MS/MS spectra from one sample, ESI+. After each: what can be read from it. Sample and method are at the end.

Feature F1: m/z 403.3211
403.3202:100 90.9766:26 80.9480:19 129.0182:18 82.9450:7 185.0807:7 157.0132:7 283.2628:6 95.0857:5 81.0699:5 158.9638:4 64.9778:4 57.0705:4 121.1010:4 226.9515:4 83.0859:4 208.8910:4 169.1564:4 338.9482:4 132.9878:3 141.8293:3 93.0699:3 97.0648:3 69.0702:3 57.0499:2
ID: Low-mass fragments fit 121.1010 C9H13+, 95.0857 C7H11+, 93.0699 C7H9+, 83.0859 C6H11+, 81.0699 C6H9+, 69.0702 C5H9+, 57.0705 C4H9+. Retention time: 5.3 min.

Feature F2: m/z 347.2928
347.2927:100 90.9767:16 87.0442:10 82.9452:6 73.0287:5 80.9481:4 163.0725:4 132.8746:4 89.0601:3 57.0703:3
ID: The ion is C21H40NaO2+. This ion alone may not settle the call. Retention time: 5.3 min.

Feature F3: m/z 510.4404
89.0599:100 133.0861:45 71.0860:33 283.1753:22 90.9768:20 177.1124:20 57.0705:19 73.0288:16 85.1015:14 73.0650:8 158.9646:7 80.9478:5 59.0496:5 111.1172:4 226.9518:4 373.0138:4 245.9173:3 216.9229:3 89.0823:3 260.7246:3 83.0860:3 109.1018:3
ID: Tentatively CCCCCCCCCCCCCCCOCCOCCOCCOCCOCCOCCO or a related isomer (C27H56O7, [M+NH4]+). Class: Organooxygen compounds. Retention time: 5.2 min.
Possible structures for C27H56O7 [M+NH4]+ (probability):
  CCCCCCCCCCCCCCCOCCOCCOCCOCCOCCOCCO (63%)
  other (37%)
Peak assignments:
  57.0705 C4H9+
  59.0496 C3H7O+
  71.0860 C5H11+
  73.0288 C3H5O2+
  73.0650 C4H9O+
  85.1015 C6H13+
  111.1172 C8H15+
  283.1753 C12H27O7+

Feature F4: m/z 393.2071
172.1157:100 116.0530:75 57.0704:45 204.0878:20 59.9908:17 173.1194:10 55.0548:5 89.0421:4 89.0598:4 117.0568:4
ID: Ion C18H37N2OS3+, likely [M+H]+ of C18H36N2OS3; structure open. Retention time: 5.3 min.
Possible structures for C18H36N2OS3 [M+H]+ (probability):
  CCCCN(CCCC)C(=O)SSC(=S)N(CCCC)CCCC (in silico) (16%)
  CCCCN(CCCC)C(=S)S(=O)C(=S)N(CCCC)CCCC (in silico) (3%)
  other (81%)
Peak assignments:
  55.0548 C4H7+
  57.0704 C4H9+
  59.9908 CH2NS+
  116.0530 C5H10NS+
  172.1157 C9H18NS+
  204.0878 C9H18NS2+

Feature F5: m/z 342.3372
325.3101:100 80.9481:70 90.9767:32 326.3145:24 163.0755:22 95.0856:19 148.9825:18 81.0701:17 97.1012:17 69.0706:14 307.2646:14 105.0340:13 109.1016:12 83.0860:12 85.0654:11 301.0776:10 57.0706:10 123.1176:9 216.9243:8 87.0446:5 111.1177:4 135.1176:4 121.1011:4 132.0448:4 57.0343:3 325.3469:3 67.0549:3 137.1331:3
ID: The ion is C21H44NO2+. Retention time: 5.3 min.

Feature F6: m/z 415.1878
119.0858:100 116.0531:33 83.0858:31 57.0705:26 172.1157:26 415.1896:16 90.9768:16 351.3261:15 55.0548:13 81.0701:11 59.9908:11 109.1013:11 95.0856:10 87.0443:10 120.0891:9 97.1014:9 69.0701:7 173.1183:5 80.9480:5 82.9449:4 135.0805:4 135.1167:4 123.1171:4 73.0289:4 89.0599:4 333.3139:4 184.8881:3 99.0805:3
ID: Ion C18H36N2NaOS3+, likely [M+Na]+ of C18H36N2OS3; structure open. This ion alone may not settle the call. Retention time: 5.3 min.
Peak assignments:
  55.0548 C4H7+
  57.0705 C4H9+
  59.9908 CH2NS+
  69.0701 C5H9+
  81.0701 C6H9+
  83.0858 C6H11+
  95.0856 C7H11+
  97.1014 C7H13+
  109.1013 C8H13+
  116.0531 C5H10NS+
  119.0858 C9H11+
  123.1171 C9H15+
  135.0805 C9H11O+
  135.1167 C10H15+
  172.1157 C9H18NS+
  415.1896 C18H36N2NaOS3+ precursor

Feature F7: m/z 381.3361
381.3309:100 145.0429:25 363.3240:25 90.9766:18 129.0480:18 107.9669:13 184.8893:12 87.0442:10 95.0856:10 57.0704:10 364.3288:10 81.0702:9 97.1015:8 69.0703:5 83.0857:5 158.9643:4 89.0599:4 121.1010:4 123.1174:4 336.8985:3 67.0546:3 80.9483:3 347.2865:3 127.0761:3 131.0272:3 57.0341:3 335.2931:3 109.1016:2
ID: Low-mass fragments fit 127.0761 C7H11O2+, 123.1174 C9H15+, 121.1010 C9H13+, 109.1016 C8H13+, 97.1015 C7H13+, 95.0856 C7H11+, 89.0599 C4H9O2+, 87.0442 C4H7O2+, 83.0857 C6H11+, 81.0702 C6H9+, 69.0703 C5H9+, 67.0546 C5H7+, 57.0704 C4H9+, 57.0341 C3H5O+. Often a marker: 89.0599 (polyethylene glycol unit); isomers are possible. Retention time: 5.3 min.

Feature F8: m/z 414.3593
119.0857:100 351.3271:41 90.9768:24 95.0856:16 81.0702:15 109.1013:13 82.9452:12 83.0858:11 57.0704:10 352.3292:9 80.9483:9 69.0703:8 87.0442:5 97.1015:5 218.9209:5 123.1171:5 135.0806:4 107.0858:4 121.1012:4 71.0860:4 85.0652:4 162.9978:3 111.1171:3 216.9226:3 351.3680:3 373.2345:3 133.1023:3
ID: Low-mass fragments fit 119.0857 C9H11+, 109.1013 C8H13+, 95.0856 C7H11+, 83.0858 C6H11+, 81.0702 C6H9+, 69.0703 C5H9+, 57.0704 C4H9+. Ranked ion formulas (unconfirmed): C24H48NO4+ (76% of fragment height). Retention time: 5.2 min.

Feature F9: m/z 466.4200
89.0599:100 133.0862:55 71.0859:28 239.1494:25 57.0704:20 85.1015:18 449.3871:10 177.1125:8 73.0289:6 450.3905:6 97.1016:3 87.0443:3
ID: Low-mass fragments fit 133.0862 C6H13O3+, 89.0599 C4H9O2+, 85.1015 C6H13+, 73.0289 C3H5O2+, 71.0859 C5H11+, 57.0704 C4H9+. Often a marker: 133.0862 (polyethylene glycol unit), 89.0599 (polyethylene glycol unit); isomers are possible. Retention time: 5.2 min.

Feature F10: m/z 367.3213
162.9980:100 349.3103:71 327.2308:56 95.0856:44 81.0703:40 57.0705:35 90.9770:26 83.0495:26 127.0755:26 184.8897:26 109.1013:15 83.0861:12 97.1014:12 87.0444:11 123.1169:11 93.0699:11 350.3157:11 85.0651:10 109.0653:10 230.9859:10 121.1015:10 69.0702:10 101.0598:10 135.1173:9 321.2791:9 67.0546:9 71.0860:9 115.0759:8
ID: Ion C23H43O3+, likely [M+H]+ of C23H42O3; structure open. Retention time: 5.2 min.
Peak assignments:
  57.0705 C4H9+
  67.0546 C5H7+
  69.0702 C5H9+
  71.0860 C5H11+
  81.0703 C6H9+
  83.0495 C5H7O+
  83.0861 C6H11+
  85.0651 C5H9O+
  87.0444 C4H7O2+
  93.0699 C7H9+
  95.0856 C7H11+
  97.1014 C7H13+
  101.0598 C5H9O2+
  109.0653 C7H9O+
  109.1013 C8H13+
  115.0759 C6H11O2+
  121.1015 C9H13+
  123.1169 C9H15+
  127.0755 C7H11O2+
  135.1173 C10H15+
  321.2791 C21H37O2+ (C2H6O lost)
  349.3103 C23H41O2+ (H2O lost)

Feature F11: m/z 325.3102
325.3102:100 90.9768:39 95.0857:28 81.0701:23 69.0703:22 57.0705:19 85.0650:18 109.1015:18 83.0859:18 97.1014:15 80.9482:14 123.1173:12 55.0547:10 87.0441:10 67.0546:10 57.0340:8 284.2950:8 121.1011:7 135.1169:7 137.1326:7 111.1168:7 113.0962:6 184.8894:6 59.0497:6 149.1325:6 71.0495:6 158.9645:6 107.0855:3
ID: The ion is C21H41O2+. Class: Fatty Acyls. Retention time: 5.3 min.
Peak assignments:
  55.0547 C4H7+
  57.0340 C3H5O+
  57.0705 C4H9+
  59.0497 C3H7O+
  67.0546 C5H7+
  69.0703 C5H9+
  71.0495 C4H7O+
  81.0701 C6H9+
  83.0859 C6H11+
  85.0650 C5H9O+
  87.0441 C4H7O2+
  95.0857 C7H11+
  97.1014 C7H13+
  107.0855 C8H11+
  109.1015 C8H13+
  111.1168 C8H15+
  113.0962 C7H13O+
  121.1011 C9H13+
  123.1173 C9H15+
  135.1169 C10H15+
  137.1326 C10H17+
  149.1325 C11H17+
  325.3102 C21H41O2+ precursor

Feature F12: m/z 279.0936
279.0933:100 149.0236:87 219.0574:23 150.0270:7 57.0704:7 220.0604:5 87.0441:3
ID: Ion formula probably C18H16OP+. Some main peaks are unassigned, so the spectrum may be mixed. Retention time: 5.3 min.

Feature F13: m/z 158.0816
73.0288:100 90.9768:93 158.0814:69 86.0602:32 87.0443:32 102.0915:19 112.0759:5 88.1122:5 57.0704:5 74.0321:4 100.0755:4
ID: Ion formula probably C7H12NO3+. Retention time: 5.2 min.
Peak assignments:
  57.0704 C4H9+
  73.0288 C3H5O2+ (C4H7NO lost)
  86.0602 C4H8NO+ (C3H4O2 lost)
  87.0443 C4H7O2+ (C3H5NO lost)
  102.0915 C5H12NO+ (C2O2 lost)
  112.0759 C6H10NO+ (CH2O2 lost)
  158.0814 C7H12NO3+ precursor

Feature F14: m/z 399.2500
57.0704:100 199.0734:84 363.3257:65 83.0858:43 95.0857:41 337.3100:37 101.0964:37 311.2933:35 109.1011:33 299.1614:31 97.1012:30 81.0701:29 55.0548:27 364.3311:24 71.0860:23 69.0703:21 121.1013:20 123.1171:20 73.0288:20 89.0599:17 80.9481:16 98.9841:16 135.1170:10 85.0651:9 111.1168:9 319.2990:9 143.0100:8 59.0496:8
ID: Likely Tri(butoxyethyl)phosphate, CCCCOCCOP(=O)(OCCOCCCC)OCCOCCCC (C18H39O7P, [M+H]+). Retention time: 5.3 min.
Possible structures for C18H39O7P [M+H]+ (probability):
  Tri(butoxyethyl)phosphate, CCCCOCCOP(=O)(OCCOCCCC)OCCOCCCC (83%)
  other (17%)
Peak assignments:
  55.0548 C4H7+
  57.0704 C4H9+ from *CCCC
  59.0496 C3H7O+
  69.0703 C5H9+
  71.0860 C5H11+
  73.0288 C3H5O2+
  81.0701 C6H9+
  83.0858 C6H11+
  85.0651 C5H9O+
  89.0599 C4H9O2+
  95.0857 C7H11+
  97.1012 C7H13+
  98.9841 H4O4P+
  101.0964 C6H13O+ from *CCOCCCC
  109.1011 C8H13+
  111.1168 C8H15+
  121.1013 C9H13+
  123.1171 C9H15+
  135.1170 C10H15+
  143.0100 C2H8O5P+
  199.0734 C6H16O5P+
  299.1614 C12H28O6P+ from *OP(=O)(OCCOCCCC)OCCOCCCC

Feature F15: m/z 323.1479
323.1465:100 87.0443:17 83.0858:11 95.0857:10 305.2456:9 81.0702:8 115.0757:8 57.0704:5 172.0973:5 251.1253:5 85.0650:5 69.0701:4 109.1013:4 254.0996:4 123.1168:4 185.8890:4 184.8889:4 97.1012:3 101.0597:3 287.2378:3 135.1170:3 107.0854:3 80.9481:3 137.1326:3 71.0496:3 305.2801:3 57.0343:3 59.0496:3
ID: Ion formula probably C15H24NaO6+. A better scan would help confirm this. Retention time: 5.2 min.
Peak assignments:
  57.0343 C3H5O+
  57.0704 C4H9+
  59.0496 C3H7O+
  69.0701 C5H9+
  71.0496 C4H7O+
  81.0702 C6H9+
  83.0858 C6H11+
  85.0650 C5H9O+
  87.0443 C4H7O2+
  95.0857 C7H11+
  97.1012 C7H13+
  101.0597 C5H9O2+
  107.0854 C8H11+
  109.1013 C8H13+
  115.0757 C6H11O2+
  123.1168 C9H15+
  135.1170 C10H15+
  137.1326 C10H17+
  251.1253 C12H20NaO4+ (C3H4O2 lost)
  323.1465 C15H24NaO6+ precursor

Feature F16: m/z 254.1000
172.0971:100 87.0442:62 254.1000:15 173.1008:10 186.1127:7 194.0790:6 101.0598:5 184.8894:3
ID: [M+Na]+ of C10H17NO5; best candidate, uncertain: 2-[acetyl(2-acetyloxyethyl)amino]ethyl acetate, CC(=O)OCCN(CCOC(C)=O)C(C)=O. Class: Carboxylic acids and derivatives. Retention time: 5.3 min.
Possible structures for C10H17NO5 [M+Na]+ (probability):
  2-[acetyl(2-acetyloxyethyl)amino]ethyl acetate, CC(=O)OCCN(CCOC(C)=O)C(C)=O (65%)
  other (35%)
Peak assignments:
  87.0442 C4H7O2+
  101.0598 C5H9O2+
  172.0971 C8H14NO3+ (C2H3NaO2 lost)
  186.1127 C9H16NO3+ (CHNaO2 lost)
  194.0790 C8H13NNaO3+ (C2H4O2 lost)
  254.1000 C10H17NNaO5+ precursor

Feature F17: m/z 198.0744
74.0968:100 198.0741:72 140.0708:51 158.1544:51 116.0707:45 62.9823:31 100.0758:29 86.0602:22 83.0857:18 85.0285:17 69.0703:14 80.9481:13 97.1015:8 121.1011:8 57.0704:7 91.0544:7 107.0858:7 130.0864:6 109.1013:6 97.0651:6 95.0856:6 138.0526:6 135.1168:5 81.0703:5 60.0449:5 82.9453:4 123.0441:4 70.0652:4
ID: Low-mass fragments fit 140.0708 C7H10NO2+, 130.0864 C6H12NO2+, 116.0707 C5H10NO2+, 97.0651 C6H9O+, 95.0856 C7H11+, 91.0544 C7H7+, 86.0602 C4H8NO+, 85.0285 C4H5O2+, 83.0857 C6H11+, 74.0968 C4H12N+, 69.0703 C5H9+, 57.0704 C4H9+. Retention time: 5.2 min.

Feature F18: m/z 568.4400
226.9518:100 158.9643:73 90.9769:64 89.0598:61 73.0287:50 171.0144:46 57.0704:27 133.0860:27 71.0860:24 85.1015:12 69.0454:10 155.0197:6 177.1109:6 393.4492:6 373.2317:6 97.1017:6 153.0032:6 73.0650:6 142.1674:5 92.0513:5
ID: Ion formula probably C29H62NO9+. Retention time: 5.3 min.
Peak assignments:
  57.0704 C4H9+
  71.0860 C5H11+
  73.0287 C3H5O2+
  73.0650 C4H9O+
  85.1015 C6H13+
  89.0598 C4H9O2+
  97.1017 C7H13+
  133.0860 C6H13O3+
  153.0032 C3H5O7+
  155.0197 C3H7O7+
  171.0144 C3H7O8+

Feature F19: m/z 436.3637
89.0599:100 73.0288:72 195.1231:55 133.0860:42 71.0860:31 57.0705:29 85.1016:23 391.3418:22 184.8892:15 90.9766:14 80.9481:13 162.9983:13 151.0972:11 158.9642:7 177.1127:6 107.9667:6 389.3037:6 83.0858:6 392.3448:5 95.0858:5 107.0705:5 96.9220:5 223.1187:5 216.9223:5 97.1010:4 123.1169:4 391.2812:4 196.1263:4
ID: Ion C23H50NO6+, likely [M+NH4]+ of C23H46O6; structure open. Class: Carboxylic acids and derivatives. Retention time: 5.3 min.
Possible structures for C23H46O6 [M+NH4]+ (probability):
  CCCCCCCCCCCCCCOCCOCCOCCOCCOC=O (in silico) (21%)
  other (79%)
Peak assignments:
  57.0705 C4H9+
  71.0860 C5H11+
  73.0288 C3H5O2+
  83.0858 C6H11+
  85.1016 C6H13+
  95.0858 C7H11+
  107.0705 C4H11O3+
  151.0972 C6H15O4+
  195.1231 C8H19O5+
  223.1187 C9H19O6+
  391.3418 C22H47O5+ (CH3NO lost)

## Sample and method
MS platform: Q Exactive
Sample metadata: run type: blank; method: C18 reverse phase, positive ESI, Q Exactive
Keywords: SEED, untargeted metabolomics, fecal
MassIVE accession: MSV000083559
